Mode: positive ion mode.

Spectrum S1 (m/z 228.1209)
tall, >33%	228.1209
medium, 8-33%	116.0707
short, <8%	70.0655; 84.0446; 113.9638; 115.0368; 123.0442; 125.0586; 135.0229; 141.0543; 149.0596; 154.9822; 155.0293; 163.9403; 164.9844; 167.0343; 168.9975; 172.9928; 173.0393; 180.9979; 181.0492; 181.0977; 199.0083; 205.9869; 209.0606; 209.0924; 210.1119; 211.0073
Ion formula probably C9H19NNaO4+. Confidence 0.50. RT 0.6 min.
Fragment ions: m/z 228.1209 C9H19NNaO4+ (precursor); m/z 141.0543 C7H9O3+ loss of C2H10NNaO; m/z 123.0442 C7H7O2+; m/z 116.0707 C5H10NO2+; m/z 115.0368 C3H8NaO3+; m/z 84.0446 C4H6NO+; m/z 70.0655 C4H8N+

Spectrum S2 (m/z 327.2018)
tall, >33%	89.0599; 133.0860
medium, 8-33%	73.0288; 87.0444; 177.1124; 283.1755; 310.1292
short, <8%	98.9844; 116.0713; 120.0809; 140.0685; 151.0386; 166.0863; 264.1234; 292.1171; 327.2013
[M+H]+ of C14H30O8; best candidate, uncertain: heptaethylene glycol, OCCOCCOCCOCCOCCOCCOCCO. Likely class: Organooxygen compounds. Confidence 0.57. RT 0.6 min.
Fragment ions: m/z 327.2013 C14H31O8+ (precursor); m/z 283.1755 C12H27O7+ loss of C2H4O; m/z 177.1124 C8H17O4+; m/z 151.0386 C8H7O3+; m/z 133.0860 C6H13O3+; m/z 89.0599 C4H9O2+; m/z 87.0444 C4H7O2+; m/z 73.0288 C3H5O2+
Ranked candidates for C14H30O8 [M+H]+: heptaethylene glycol, OCCOCCOCCOCCOCCOCCOCCO (0.57); other (0.43)

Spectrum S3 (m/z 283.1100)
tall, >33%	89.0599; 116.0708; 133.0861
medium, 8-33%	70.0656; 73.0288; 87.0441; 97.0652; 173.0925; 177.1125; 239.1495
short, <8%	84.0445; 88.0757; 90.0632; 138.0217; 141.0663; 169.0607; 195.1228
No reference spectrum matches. No confident formula. By mass alone: 116.0708 C5H10NO2+, 97.0652 C6H9O+, 89.0599 C4H9O2+, 88.0757 C4H10NO+, 87.0441 C4H7O2+, 84.0445 C4H6NO+, 73.0288 C3H5O2+, 70.0656 C4H8N+. Often a marker: 89.0599 (polyethylene glycol unit), 70.0656 (proline immonium); isomers are possible. RT 0.7 min.

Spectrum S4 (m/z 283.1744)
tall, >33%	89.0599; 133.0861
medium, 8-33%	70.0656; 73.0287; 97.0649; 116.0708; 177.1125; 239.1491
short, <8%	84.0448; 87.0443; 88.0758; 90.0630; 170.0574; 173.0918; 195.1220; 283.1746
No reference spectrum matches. No confident formula. By mass alone: 116.0708 C5H10NO2+, 89.0599 C4H9O2+, 88.0758 C4H10NO+, 87.0443 C4H7O2+, 73.0287 C3H5O2+, 70.0656 C4H8N+. Often a marker: 89.0599 (polyethylene glycol unit); isomers are possible. RT 0.7 min.

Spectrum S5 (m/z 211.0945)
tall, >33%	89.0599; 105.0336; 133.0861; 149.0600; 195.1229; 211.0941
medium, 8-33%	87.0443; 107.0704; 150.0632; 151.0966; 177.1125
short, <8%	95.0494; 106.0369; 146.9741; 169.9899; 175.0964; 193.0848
C9H16NaO4+; most likely C9H16O4 as [M+Na]+. No structure assigned. Another ion of the same compound would help confirm this. Confidence 0.73. RT 0.7 min.
Fragment ions: m/z 211.0941 C9H16NaO4+ (precursor); m/z 151.0966 C6H15O4+ loss of C3HNa; m/z 133.0861 C6H13O3+ loss of C3H3NaO; m/z 107.0704 C4H11O3+; m/z 105.0336 C7H5O+; m/z 89.0599 C4H9O2+; m/z 87.0443 C4H7O2+

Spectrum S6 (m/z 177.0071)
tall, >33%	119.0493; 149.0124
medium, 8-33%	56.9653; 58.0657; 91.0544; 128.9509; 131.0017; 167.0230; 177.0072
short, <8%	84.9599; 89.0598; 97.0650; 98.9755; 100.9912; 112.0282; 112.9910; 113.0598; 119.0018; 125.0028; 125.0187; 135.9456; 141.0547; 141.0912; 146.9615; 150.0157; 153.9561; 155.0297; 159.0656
Probably not a sample metabolite as such: calcium adduct ion, CaC4H9O5+. Confidence 0.87. RT 0.7 min.

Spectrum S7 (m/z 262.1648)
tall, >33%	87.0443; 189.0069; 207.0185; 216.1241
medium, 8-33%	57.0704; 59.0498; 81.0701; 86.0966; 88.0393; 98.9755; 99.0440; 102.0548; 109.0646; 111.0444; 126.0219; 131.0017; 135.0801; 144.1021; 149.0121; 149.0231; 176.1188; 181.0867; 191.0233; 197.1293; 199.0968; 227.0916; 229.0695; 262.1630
Ion formula probably C12H24NO5+. Confidence 0.63. RT 0.7 min.
Fragment ions: m/z 262.1630 C12H24NO5+ (precursor); m/z 216.1241 C10H18NO4+ loss of C2H6O; m/z 199.0968 C10H15O4+ loss of C2H9NO; m/z 181.0867 C10H13O3+ loss of C2H11NO2; m/z 135.0801 C9H11O+; m/z 111.0444 C6H7O2+; m/z 109.0646 C7H9O+; m/z 99.0440 C5H7O2+; m/z 87.0443 C4H7O2+; m/z 81.0701 C6H9+; m/z 59.0498 C3H7O+; m/z 57.0704 C4H9+

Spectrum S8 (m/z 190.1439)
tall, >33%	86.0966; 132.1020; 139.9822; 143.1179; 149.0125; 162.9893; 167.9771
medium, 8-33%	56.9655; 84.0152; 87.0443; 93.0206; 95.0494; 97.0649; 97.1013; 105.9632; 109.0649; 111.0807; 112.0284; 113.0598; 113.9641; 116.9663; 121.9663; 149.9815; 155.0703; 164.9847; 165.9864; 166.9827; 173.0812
Ion formula probably C9H20NO3+. Much of the strong signal is not assigned to this ion. RT 0.7 min.

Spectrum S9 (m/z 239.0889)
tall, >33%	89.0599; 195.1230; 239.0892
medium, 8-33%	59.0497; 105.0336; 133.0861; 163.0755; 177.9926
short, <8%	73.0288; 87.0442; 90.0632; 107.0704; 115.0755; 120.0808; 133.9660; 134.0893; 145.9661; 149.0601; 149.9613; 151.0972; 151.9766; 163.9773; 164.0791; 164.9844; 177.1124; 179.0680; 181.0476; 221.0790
Ion formula probably C10H16NaO5+. A better scan would help confirm this. Confidence 0.76. RT 0.7 min.
Fragment ions: m/z 239.0892 C10H16NaO5+ (precursor); m/z 221.0790 C10H14NaO4+ loss of H2O; m/z 181.0476 C7H10NaO4+ loss of C3H6O; m/z 179.0680 C8H12NaO3+ loss of C2H4O2; m/z 163.0755 C10H11O2+ loss of H5NaO3; m/z 151.0972 C6H15O4+ loss of C4HNaO; m/z 149.0601 C9H9O2+ loss of CH7NaO3; m/z 133.0861 C6H13O3+; m/z 107.0704 C4H11O3+; m/z 105.0336 C7H5O+; m/z 89.0599 C4H9O2+; m/z 87.0442 C4H7O2+; m/z 73.0288 C3H5O2+; m/z 59.0497 C3H7O+

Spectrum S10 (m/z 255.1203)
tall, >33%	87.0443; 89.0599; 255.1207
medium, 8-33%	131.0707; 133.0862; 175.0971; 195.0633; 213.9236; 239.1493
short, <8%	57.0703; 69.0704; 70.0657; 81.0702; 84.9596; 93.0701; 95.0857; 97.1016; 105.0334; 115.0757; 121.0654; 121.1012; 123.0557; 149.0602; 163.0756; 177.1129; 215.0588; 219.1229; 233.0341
C11H20NaO5+; most likely C11H20O5 as [M+Na]+. No structure assigned. A better scan would help confirm this. Confidence 0.76. RT 0.7 min.
Fragment ions: m/z 255.1207 C11H20NaO5+ (precursor); m/z 219.1229 C10H19O5+ loss of CHNa; m/z 195.0633 C8H12NaO4+ loss of C3H8O; m/z 177.1129 C8H17O4+ loss of C3H3NaO; m/z 175.0971 C8H15O4+ loss of C3H5NaO; m/z 163.0756 C10H11O2+ loss of CH9NaO3; m/z 149.0602 C9H9O2+; m/z 133.0862 C6H13O3+; m/z 131.0707 C6H11O3+; m/z 121.1012 C9H13+; m/z 121.0654 C8H9O+; m/z 105.0334 C7H5O+; m/z 97.1016 C7H13+; m/z 95.0857 C7H11+; m/z 93.0701 C7H9+; m/z 89.0599 C4H9O2+; m/z 87.0443 C4H7O2+; m/z 81.0702 C6H9+

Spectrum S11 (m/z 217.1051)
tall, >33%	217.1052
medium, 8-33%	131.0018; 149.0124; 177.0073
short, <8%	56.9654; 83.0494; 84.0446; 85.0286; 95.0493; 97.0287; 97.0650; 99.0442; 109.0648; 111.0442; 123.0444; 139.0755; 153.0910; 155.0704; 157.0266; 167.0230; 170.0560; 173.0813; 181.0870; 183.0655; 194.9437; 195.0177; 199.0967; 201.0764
Ion formula probably C9H14N4NaO+. A better scan would help confirm this. RT 0.7 min.

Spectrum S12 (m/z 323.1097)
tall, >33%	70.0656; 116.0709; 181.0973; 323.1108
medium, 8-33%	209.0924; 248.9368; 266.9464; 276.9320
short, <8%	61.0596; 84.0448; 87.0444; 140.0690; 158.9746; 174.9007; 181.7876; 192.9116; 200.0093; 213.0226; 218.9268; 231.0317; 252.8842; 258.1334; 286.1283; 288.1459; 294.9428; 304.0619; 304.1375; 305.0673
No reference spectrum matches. No confident formula. By mass alone: 116.0709 C5H10NO2+, 87.0444 C4H7O2+, 84.0448 C4H6NO+, 70.0656 C4H8N+. Often a marker: 70.0656 (proline immonium); isomers are possible. RT 0.7 min.

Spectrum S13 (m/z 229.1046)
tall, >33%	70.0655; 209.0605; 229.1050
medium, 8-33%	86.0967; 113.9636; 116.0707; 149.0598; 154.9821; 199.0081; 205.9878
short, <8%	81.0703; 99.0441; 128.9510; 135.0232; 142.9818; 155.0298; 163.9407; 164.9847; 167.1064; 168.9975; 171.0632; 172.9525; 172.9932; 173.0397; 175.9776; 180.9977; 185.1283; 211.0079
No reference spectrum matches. No confident formula. By mass alone: 86.0967 C5H12N+, 70.0655 C4H8N+. Often a marker: 86.0967 (leucine or isoleucine immonium), 70.0655 (proline immonium); isomers are possible. RT 0.7 min.

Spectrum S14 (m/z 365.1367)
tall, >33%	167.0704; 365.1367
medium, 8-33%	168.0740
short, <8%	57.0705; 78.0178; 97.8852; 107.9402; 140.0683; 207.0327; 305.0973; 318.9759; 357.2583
Ion formula probably C20H22NaO5+. Another ion of the same compound would help confirm this. Confidence 0.87. RT 0.7 min.
Fragment ions: m/z 365.1367 C20H22NaO5+ (precursor); m/z 167.0704 C9H11O3+; m/z 57.0705 C4H9+

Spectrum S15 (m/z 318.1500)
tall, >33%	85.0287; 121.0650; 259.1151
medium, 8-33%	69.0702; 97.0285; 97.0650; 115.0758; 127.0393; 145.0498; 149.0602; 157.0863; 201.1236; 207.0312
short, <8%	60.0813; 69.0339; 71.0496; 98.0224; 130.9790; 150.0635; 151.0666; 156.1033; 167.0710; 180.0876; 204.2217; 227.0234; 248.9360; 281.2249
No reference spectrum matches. No confident formula. By mass alone: 157.0863 C8H13O3+, 127.0393 C6H7O3+, 115.0758 C6H11O2+, 97.0650 C6H9O+, 85.0287 C4H5O2+, 71.0496 C4H7O+, 69.0702 C5H9+, 60.0813 C3H10N+. Often a marker: 85.0287 (the acylcarnitine marker); isomers are possible. RT 0.7 min.

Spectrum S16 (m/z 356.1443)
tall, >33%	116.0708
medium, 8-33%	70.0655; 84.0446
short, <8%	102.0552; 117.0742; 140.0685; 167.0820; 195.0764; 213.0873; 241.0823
C15H22N3O7+; most likely C15H21N3O7 as [M+H]+. No structure assigned. Confidence 0.73. RT 0.7 min.
Fragment ions: m/z 241.0823 C10H13N2O5+; m/z 213.0873 C9H13N2O4+; m/z 195.0764 C9H11N2O3+; m/z 167.0820 C8H11N2O2+; m/z 116.0708 C5H10NO2+; m/z 84.0446 C4H6NO+; m/z 70.0655 C4H8N+
Ranked candidates: Glu-Glu-Pro, NC(CCC(=O)O)C(=O)NC(CCC(=O)O)C(=O)N1CCCC1C(=O)O as [M+H-H2O]+ (0.18); O=C(O)CCC(NC(=O)C1CCC(=O)N1)C(=O)N1CCCC1C(=O)O as [M+H]+ (in silico) (0.13); other (0.69)

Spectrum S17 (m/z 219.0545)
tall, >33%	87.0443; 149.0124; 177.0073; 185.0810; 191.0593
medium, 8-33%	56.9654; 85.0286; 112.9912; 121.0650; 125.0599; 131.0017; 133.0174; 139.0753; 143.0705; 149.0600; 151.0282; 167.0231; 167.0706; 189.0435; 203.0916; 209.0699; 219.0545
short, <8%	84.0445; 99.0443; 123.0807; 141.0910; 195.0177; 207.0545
Probably not a sample metabolite as such: calcium adduct ion, CaC7H15O5+. A better scan would help confirm this. Confidence 0.95. RT 0.8 min.

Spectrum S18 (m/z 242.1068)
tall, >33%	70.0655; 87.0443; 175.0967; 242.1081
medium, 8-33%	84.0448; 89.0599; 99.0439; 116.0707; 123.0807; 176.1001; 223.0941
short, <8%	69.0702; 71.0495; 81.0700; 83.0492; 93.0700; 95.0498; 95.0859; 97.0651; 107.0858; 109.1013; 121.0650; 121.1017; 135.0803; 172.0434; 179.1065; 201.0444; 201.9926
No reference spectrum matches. Tentative formulas, best first: C8H20NO5S+ (score 0.44, explains 85%). By mass alone: 123.0807 C8H11O+, 109.1013 C8H13+, 107.0858 C8H11+, 95.0498 C6H7O+, 89.0599 C4H9O2+, 84.0448 C4H6NO+, 81.0700 C6H9+, 70.0655 C4H8N+. Often a marker: 84.0448 (glutamate or glutamine fragment), 70.0655 (proline immonium); isomers are possible. RT 0.8 min.

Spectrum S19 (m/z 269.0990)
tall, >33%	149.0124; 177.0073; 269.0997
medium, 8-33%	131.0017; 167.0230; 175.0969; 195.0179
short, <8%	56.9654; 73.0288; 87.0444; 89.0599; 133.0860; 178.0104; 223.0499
Ion formula probably C11H18NaO6+. A better scan would help confirm this. Much of the strong signal is not assigned to this ion. RT 0.8 min.

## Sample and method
Sample origin: Homo sapiens
Acquired on: Q Exactive
Method: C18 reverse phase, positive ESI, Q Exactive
Material: feces
Time: day 3
Extract: ethanol-water (9:1)
Repository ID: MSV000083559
